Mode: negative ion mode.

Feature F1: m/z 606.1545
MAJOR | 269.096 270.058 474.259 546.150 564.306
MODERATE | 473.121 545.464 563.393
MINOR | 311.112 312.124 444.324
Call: Best ion formula, uncertain: C28H29O15-. What was isolated is the M+1 isotope of that ion. Eluted at 4811 s. Energy setting: 35.

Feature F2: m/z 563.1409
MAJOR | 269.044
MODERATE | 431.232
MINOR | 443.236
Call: C26H27O14-; most likely C26H28O14 as [M-H]-. No structure assigned. Eluted at 4812 s. Energy setting: 35.

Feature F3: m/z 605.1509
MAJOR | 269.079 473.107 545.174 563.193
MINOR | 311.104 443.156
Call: Composition C28H29O15-; not identified further. This scan alone may not settle the call. Eluted at 4814 s. Energy setting: 35.

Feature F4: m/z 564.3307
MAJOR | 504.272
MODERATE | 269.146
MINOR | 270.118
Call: C27H51NO9P-; most likely C26H50NO7P as [M+HCOO]-. No structure assigned. Class: Glycerophospholipids. This scan alone may not settle the call. Estimated probability 0.76. Eluted at 4817 s. Energy setting: 35.
Fragment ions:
  m/z 504.272 C24H43NO8P- (C3H8O lost)

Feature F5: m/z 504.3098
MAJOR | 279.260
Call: Best ion formula, uncertain: C25H47NO7P-. Another ion of the same compound would help confirm this. Eluted at 4821 s. Energy setting: 35.

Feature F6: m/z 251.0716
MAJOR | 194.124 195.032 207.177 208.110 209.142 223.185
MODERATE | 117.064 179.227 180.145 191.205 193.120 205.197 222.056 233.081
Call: Best ion formula, uncertain: C16H11O3-. This scan alone may not settle the call. Eluted at 4825 s. Energy setting: 35.

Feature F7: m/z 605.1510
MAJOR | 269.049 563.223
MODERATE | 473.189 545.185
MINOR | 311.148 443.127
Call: Best ion formula, uncertain: C28H29O15-. This scan alone may not settle the call. Much of the strong signal is not assigned to this ion. Eluted at 4846 s. Energy setting: 35.

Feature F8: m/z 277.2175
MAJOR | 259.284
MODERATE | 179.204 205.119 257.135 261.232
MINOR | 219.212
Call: Best ion formula, uncertain: C18H29O2-. This scan alone may not settle the call. Much of the strong signal is not assigned to this ion. Eluted at 4862 s. Energy setting: 35.

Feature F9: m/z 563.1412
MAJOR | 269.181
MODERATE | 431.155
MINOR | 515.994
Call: Candidate ion formulas, none certain: C18H33N2O14P2- (score 0.18, explains 74%). Eluted at 4866 s. Energy setting: 35.

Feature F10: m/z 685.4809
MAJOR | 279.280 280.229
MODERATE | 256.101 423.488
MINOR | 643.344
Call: Candidate ion formulas, none certain: C40H65N2O7- (score 0.16, explains 48%). Eluted at 4893 s. Energy setting: 35.

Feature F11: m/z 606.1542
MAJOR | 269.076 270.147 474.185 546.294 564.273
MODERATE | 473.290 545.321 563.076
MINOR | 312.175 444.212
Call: Best ion formula, uncertain: C28H29O15-. What was isolated is the M+1 isotope of that ion. Eluted at 4898 s. Energy setting: 35.

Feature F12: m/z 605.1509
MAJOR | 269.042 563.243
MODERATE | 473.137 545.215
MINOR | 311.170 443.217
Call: Best ion formula, uncertain: C28H29O15-. Much of the strong signal is not assigned to this ion. Eluted at 4900 s. Energy setting: 35.

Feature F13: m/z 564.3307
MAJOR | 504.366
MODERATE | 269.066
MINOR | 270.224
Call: Best ion formula, uncertain: C27H51NO9P-. Much of the strong signal is not assigned to this ion. Eluted at 4901 s. Energy setting: 35.

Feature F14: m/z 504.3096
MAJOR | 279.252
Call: Best ion formula, uncertain: C25H47NO7P-. This scan alone may not settle the call. Eluted at 4907 s. Energy setting: 35.

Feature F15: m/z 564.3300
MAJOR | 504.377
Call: Best ion formula, uncertain: C27H51NO9P-. Another ion of the same compound would help confirm this. Much of the strong signal is not assigned to this ion. Eluted at 4921 s. Energy setting: 35.

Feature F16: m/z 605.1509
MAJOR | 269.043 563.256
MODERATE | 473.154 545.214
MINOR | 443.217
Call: Best ion formula, uncertain: C28H29O15-. Much of the strong signal is not assigned to this ion. Eluted at 4923 s. Energy setting: 35.

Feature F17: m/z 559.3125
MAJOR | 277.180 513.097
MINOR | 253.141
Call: Best ion formula, uncertain: C28H47O11-. Much of the strong signal is not assigned to this ion. Eluted at 4935 s. Energy setting: 35.

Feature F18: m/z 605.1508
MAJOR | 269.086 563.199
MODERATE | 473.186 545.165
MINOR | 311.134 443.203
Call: Composition C28H29O15-; not identified further. This scan alone may not settle the call. Eluted at 4954 s. Energy setting: 35.

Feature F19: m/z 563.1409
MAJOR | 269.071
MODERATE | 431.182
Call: Candidate ion formulas, none certain: C18H33N2O14P2- (score 0.23, explains 100%). Eluted at 4973 s. Energy setting: 35.

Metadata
Listed for the study as a whole: Petroselinum crispum, blank sample
Instrument: LTQ-FT (Thermo Fisher Scientific)
This injection: cultivar: Paramount; treatment: greenhouse grown, 34S labeled; organism: Petroselinum crispum; tissue: shoot
Project: LC-MS analysis of parsley
